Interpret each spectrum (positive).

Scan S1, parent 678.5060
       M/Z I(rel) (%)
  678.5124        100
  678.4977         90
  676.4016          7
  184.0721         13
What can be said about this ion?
A weak lead: PC 28:0, C36H72NO8P, [M+H]+. (p = 0.52). RT = 444 s.
Assigned peaks: 678.5124 = precursor; 184.0721 = C5H15NO4P+

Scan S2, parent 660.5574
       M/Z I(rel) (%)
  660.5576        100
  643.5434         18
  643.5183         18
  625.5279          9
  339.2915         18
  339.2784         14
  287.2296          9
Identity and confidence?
Ion formula C41H74NO5+; adduct and structure open. RT = 729 s

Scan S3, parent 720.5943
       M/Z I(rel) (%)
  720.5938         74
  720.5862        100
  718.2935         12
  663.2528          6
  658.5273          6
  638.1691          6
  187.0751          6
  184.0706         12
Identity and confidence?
Tentative composition C40H83NO7P+. RT = 599 s

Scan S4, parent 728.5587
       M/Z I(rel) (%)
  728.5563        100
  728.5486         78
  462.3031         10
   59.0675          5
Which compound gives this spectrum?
Tentative composition C41H79NO7P+. A better scan would help confirm this. RT = 740 s

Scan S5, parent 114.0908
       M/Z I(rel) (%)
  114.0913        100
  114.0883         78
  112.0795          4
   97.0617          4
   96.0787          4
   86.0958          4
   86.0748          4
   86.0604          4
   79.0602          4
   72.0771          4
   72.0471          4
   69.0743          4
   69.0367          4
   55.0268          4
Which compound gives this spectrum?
Tentative composition C6H12NO+. RT = 985 s

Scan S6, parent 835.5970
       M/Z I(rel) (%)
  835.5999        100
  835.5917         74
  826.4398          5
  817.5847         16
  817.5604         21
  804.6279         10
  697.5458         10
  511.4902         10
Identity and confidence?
Likely the lipid Hex2Cer 32:1;O2 (C44H83NO13, [M+H]+). What was isolated is the M+1 isotope of that ion. (p = 0.76). RT = 451 s

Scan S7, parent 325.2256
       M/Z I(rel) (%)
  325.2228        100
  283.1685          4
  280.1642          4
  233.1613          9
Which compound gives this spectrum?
Tentative composition C21H29N2O+. RT = 48 s

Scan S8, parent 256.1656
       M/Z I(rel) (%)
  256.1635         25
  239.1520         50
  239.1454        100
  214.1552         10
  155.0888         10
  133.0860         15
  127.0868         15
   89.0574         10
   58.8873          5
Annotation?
Tentative composition C12H22N3O3+. This spectrum alone may not be enough to confirm it. RT = 737 s

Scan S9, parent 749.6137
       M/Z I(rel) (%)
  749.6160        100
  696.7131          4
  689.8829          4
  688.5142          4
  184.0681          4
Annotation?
Tentative composition C41H86N2O7P+. RT = 728 s

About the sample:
Organism or sample type: Homo sapiens
Preparation in this study: Plasma lipid extraction; UPLC (ACQUITY H-Class) coupled to TripleTOF 5600 mass spectrometer.
Material: plasma
Study: Comparable plasma lipid changes in patients with high-grade cervical intraepithelial neoplasia and patients with cervical cancer
Keywords: Cervical cancer, Lipid metabolism
MassIVE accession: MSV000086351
